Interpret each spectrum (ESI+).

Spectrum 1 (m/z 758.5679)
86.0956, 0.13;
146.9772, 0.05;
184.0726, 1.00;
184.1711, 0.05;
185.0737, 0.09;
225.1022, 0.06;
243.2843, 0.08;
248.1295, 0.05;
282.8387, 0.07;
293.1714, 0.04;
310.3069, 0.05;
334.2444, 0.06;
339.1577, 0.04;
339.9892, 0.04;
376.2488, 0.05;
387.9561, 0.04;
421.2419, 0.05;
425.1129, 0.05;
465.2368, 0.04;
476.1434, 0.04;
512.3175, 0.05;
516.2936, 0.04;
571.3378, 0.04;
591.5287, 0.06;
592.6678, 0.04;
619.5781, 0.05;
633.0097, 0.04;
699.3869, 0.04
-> Probably PC 34:2, C42H80NO8P, as [M+H]+. tR 7.2 min.

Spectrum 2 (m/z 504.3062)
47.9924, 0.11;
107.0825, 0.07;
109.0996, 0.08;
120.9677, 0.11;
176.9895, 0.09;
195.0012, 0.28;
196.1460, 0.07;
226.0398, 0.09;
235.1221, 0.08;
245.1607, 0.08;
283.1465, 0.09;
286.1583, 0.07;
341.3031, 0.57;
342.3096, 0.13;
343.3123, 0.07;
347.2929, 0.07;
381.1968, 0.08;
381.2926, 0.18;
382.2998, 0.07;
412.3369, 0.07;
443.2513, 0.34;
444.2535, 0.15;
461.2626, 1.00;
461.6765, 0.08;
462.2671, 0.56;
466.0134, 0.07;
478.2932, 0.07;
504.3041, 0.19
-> Main product ions: 461.2626 C21H43NaO7P+, 443.2513 C21H41NaO6P+, 341.3031 C21H41O3+. Probably LPE 18:0, C23H48NO7P, as [M+Na]+. tR 7.4 min.

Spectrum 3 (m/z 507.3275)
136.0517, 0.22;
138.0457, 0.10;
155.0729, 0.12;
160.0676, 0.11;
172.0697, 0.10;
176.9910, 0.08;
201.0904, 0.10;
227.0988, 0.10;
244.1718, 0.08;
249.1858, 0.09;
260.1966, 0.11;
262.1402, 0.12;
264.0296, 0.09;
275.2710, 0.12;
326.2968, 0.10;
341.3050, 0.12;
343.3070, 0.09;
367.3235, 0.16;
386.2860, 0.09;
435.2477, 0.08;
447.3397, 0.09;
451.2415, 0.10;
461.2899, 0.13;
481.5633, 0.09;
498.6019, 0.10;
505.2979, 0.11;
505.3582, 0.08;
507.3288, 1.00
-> Tentative composition C27H48NaO7+. This ion alone may not settle the call. tR 7.5 min.

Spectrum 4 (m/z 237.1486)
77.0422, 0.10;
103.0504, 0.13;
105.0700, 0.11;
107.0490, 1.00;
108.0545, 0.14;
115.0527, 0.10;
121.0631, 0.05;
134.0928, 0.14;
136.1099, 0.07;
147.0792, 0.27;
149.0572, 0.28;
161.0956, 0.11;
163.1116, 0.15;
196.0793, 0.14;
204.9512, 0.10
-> Fragments: 163.1116 C11H15O+, 147.0792 C10H11O+, 107.0490 C7H7O+. Ion C14H21O3+, likely [M+H]+ of C14H20O3; structure open. tR 7.5 min.
Candidates for C14H20O3 [M+H]+, with the chance of each: 0.14 5-hydroxy-1-(3-hydroxyphenyl)octan-3-one, CCCC(O)CC(=O)CCc1cccc(O)c1 | 0.07 ethyl 6-(4-hydroxyphenyl)hexanoate, CCOC(=O)CCCCCc1ccc(O)cc1 | 0.79 none of these

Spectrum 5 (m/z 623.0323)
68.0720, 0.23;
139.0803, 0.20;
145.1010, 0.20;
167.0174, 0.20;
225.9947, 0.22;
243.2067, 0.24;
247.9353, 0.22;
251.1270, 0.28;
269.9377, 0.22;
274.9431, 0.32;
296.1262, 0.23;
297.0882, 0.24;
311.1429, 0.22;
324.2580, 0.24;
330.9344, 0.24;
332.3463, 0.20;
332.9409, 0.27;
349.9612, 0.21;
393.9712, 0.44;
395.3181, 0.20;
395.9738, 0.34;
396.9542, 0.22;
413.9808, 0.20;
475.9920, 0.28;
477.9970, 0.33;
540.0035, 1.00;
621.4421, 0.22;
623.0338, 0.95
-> Low-mass fragments fit 145.1010 C11H13+. tR 7.5 min.

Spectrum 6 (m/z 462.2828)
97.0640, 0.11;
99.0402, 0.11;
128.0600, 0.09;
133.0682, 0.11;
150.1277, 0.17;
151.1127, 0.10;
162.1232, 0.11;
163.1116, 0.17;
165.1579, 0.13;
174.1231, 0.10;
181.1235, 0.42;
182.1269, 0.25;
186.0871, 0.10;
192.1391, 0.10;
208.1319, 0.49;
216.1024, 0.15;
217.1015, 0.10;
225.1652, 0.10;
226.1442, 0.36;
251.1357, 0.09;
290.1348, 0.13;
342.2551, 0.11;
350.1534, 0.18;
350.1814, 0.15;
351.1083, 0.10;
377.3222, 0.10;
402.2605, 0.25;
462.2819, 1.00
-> Precursor loses C2H4O2 to 402.2605. Low-mass fragments fit 162.1232 C6H16N3O2+, 151.1127 C10H15O+, 150.1277 C10H16N+. tR 7.8 min.

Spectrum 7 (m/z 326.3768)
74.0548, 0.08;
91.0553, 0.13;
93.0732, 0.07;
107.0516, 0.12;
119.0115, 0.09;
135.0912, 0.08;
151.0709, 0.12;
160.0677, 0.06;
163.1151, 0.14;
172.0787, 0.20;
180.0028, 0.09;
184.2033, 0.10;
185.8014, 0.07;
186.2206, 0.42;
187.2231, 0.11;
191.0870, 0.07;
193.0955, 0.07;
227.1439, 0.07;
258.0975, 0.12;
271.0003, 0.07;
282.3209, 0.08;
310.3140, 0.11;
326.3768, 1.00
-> Didecyl-dimethylammonium, CCCCCCCCCC[N+](C)(C)CCCCCCCCCC or a close isomer (C22H48N, [M]+). tR 7.9 min.

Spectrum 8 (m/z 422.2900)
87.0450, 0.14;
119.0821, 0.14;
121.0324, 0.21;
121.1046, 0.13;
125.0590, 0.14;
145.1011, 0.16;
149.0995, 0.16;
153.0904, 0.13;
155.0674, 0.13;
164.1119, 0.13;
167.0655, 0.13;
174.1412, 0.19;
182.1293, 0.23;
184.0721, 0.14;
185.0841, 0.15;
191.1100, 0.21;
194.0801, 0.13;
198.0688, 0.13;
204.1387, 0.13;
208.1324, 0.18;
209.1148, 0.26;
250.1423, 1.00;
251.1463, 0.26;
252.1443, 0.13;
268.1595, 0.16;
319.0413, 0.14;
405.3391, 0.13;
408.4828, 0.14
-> Fragment formulas: 250.1423 C14H20NO3+, 208.1324 C12H18NO2+, 145.1011 C11H13+, 125.0590 C7H9O2+. Tentative composition C24H40NO5+. tR 7.9 min.

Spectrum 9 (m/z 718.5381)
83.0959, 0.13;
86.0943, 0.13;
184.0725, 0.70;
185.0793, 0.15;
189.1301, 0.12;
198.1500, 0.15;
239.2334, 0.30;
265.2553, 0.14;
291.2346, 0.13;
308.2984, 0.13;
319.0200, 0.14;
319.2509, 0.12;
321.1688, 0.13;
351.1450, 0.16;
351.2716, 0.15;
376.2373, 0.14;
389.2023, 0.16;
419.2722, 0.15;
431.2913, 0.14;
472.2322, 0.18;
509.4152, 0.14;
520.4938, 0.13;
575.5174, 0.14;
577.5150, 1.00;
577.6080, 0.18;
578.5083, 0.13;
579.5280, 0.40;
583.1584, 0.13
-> Assigned ions: 575.5174 C34H72O4P+, 509.4152 C31H58O3P+, 431.2913 C23H44O5P+, 321.1688 C18H25O5+, 198.1500 C11H20NO2+, 184.0725 C5H15NO4P+. Tentative composition C39H77NO8P+. Likely class: Glycerophospholipids. tR 8.0 min.

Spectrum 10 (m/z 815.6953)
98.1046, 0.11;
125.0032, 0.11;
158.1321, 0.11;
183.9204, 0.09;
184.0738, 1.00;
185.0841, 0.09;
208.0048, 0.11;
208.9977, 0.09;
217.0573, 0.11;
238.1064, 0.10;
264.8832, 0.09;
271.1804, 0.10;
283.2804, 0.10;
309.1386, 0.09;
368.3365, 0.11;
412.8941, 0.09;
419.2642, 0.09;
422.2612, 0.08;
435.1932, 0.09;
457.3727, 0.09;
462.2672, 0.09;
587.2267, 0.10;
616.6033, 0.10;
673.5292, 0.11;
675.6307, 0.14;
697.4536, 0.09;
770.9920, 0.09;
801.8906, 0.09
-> Tentative composition C47H96N2O6P+. tR 8.0 min.

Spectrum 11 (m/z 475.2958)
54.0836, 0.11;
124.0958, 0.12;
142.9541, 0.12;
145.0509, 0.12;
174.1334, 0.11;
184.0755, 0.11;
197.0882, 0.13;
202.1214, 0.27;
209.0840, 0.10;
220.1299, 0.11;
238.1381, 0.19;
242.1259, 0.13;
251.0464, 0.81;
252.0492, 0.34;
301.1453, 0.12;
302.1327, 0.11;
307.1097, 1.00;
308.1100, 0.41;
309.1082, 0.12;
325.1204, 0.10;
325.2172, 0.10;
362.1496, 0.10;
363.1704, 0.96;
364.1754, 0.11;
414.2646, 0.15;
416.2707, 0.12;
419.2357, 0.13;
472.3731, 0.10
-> Tentative composition C28H44O4P+. This scan alone may not settle the call. tR 8.2 min.
Candidates for C28H43O4P [M+H]+, with the chance of each: 0.21 CC(C)(C)CC(C)(C)c1ccc(OP(=O)(O)Oc2ccc(C(C)(C)CC(C)(C)C)cc2)cc1 | 0.05 bis(4-octylphenyl) hydrogen phosphate, CCCCCCCCc1ccc(OP(=O)(O)Oc2ccc(CCCCCCCC)cc2)cc1 | 0.05 bis(4-tert-butylphenyl) 2-ethylhexyl phosphate, CCCCC(CC)COP(=O)(Oc1ccc(C(C)(C)C)cc1)Oc1ccc(C(C)(C)C)cc1 | 0.04 bis(2,4-ditert-butylphenyl) hydrogen phosphate, CC(C)(C)c1ccc(OP(=O)(O)Oc2ccc(C(C)(C)C)cc2C(C)(C)C)c(C(C)(C)C)c1 | 0.03 2-hexyldecyl diphenyl phosphate, CCCCCCCCC(CCCCCC)COP(=O)(Oc1ccccc1)Oc1ccccc1 | 0.62 none of these

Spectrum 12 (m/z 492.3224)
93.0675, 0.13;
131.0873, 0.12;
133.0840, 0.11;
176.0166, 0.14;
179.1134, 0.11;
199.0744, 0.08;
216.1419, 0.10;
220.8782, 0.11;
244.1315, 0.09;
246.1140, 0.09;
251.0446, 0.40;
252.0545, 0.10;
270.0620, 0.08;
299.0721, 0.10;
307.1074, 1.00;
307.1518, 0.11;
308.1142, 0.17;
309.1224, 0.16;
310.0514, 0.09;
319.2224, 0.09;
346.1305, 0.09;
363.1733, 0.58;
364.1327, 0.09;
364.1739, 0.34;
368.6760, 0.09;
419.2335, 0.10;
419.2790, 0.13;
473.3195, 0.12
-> Tentative composition C30H42N3O3+. This scan alone may not settle the call. tR 8.2 min.

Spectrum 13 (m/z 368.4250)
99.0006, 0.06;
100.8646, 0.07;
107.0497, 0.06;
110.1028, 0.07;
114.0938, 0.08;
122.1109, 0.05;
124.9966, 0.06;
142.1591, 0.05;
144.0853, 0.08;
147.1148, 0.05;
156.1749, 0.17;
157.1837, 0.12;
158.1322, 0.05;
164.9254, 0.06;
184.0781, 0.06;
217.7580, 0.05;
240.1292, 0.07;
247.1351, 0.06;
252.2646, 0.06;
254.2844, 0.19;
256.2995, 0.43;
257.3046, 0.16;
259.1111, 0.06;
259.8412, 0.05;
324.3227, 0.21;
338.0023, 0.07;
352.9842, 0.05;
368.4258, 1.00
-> Main product ions: 256.2995 C17H38N+, 254.2844 C17H36N+, 156.1749 C10H22N+, 142.1591 C9H20N+. Ion C25H54N+, likely [M]+ of C25H54N; structure open. tR 8.3 min.

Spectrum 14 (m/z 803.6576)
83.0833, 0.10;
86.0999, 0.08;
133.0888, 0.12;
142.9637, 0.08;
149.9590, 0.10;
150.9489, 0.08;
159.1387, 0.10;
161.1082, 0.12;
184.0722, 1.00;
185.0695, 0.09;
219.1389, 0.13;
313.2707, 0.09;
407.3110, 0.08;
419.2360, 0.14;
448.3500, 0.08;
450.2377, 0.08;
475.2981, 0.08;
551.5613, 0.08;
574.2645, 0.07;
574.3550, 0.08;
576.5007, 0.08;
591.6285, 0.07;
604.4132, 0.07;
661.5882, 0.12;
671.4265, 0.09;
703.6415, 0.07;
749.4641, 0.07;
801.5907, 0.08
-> Tentative composition C45H92N2O7P+. tR 8.3 min.

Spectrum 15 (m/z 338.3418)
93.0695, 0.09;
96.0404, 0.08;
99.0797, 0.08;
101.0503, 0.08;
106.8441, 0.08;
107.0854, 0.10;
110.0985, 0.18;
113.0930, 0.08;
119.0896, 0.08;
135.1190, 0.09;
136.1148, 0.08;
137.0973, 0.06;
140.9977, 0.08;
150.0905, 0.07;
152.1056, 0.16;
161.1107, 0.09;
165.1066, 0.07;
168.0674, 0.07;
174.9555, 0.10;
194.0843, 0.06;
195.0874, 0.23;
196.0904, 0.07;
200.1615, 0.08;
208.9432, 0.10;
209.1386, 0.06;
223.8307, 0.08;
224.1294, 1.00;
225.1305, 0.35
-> Low-mass fragments fit 137.0973 C9H13O+, 107.0854 C8H11+. tR 8.3 min.

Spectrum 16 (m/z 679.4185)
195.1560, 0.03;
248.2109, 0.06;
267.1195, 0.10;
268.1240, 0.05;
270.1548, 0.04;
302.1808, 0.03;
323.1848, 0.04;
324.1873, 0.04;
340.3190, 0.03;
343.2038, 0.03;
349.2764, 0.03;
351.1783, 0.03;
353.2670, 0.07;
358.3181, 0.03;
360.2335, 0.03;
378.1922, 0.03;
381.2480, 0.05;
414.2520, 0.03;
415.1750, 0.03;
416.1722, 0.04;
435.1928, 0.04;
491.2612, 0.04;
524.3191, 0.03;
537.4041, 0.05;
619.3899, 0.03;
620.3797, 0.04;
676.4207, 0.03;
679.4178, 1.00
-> Tentative composition C39H60NaO8+. This ion alone may not settle the call. tR 8.5 min.

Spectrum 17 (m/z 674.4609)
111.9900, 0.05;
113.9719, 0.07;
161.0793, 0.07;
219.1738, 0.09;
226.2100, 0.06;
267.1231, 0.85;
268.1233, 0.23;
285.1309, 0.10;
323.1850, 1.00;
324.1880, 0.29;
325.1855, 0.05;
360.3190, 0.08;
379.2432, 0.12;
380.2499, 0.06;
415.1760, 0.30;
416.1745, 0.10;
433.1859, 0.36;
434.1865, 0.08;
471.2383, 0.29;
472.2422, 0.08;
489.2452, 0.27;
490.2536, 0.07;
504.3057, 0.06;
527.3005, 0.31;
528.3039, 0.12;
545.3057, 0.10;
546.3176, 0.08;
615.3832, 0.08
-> Fragments: 489.2452 C27H37O8+, 433.1859 C23H29O8+, 325.1855 C14H29O8+, 323.1850 C18H27O5+, 267.1231 C14H19O5+, 219.1738 C15H23O+. Likely CC(C)(C)c1cc(CCC(=O)OCC(CO)(CO)COC(=O)CCc2cc(C(C)(C)C)c(O)c(C(C)(C)C)c2)cc(C(C)(C)C)c1O (C39H60O8, [M+NH4]+). tR 8.5 min.
Candidates for C39H60O8 [M+NH4]+, with the chance of each: 0.76 CC(C)(C)c1cc(CCC(=O)OCC(CO)(CO)COC(=O)CCc2cc(C(C)(C)C)c(O)c(C(C)(C)C)c2)cc(C(C)(C)C)c1O | 0.24 none of these

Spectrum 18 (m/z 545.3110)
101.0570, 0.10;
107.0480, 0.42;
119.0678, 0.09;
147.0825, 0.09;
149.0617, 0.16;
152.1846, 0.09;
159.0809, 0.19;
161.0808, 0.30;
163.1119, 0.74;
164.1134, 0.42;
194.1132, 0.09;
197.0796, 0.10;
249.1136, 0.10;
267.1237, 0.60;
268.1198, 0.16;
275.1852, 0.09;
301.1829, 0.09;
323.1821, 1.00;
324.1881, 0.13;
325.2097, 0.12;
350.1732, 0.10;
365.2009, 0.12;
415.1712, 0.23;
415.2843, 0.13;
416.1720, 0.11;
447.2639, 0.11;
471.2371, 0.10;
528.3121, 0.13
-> Fragments: 267.1237 C14H19O5+, 163.1119 C11H15O+, 161.0808 C7H13O4+, 107.0480 C7H7O+. Tentative composition C31H45O8+. tR 8.5 min.
Candidates for C31H44O8 [M+H]+, with the chance of each: 0.35 CC(C)(C)c1cc(CCC(=O)OCC(CO)(CO)COC(=O)CCc2ccc(O)c(C(C)(C)C)c2)ccc1O | 0.65 none of these

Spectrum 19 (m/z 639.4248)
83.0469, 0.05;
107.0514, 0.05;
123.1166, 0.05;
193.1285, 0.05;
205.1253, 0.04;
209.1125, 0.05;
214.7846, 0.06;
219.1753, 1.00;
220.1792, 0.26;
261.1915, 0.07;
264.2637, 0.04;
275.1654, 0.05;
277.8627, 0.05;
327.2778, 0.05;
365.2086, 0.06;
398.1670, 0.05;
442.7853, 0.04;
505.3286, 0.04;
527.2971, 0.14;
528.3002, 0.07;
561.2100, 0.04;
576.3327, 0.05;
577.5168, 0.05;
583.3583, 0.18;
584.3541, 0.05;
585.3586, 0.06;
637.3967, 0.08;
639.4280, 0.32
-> Fragments: 583.3583 C35H51O7+, 527.2971 C31H43O7+, 365.2086 C24H29O3+, 219.1753 C15H23O+. Tentative composition C39H59O7+. tR 8.5 min.
Candidates, with the chance of each: 0.13 CC(C)(C)c1cc(CCC(=O)OCC2(COC(=O)CCc3cc(C(C)(C)C)c(O)c(C(C)(C)C)c3)COC2)cc(C(C)(C)C)c1O as [M+H]+ | 0.10 CC(C)(C)c1cc(CCC(=O)OCC(CO)(CO)COC(=O)CCc2cc(C(C)(C)C)c(O)c(C(C)(C)C)c2)cc(C(C)(C)C)c1O as [M+H-H2O]+ | 0.77 none of these

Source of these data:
Source given for the study: Homo sapiens
MS platform: maXis
Preparation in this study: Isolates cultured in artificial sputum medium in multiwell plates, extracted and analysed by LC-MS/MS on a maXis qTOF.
Medium: artificial sputum medium
Material: culture
Title: CF Strains ASM Media
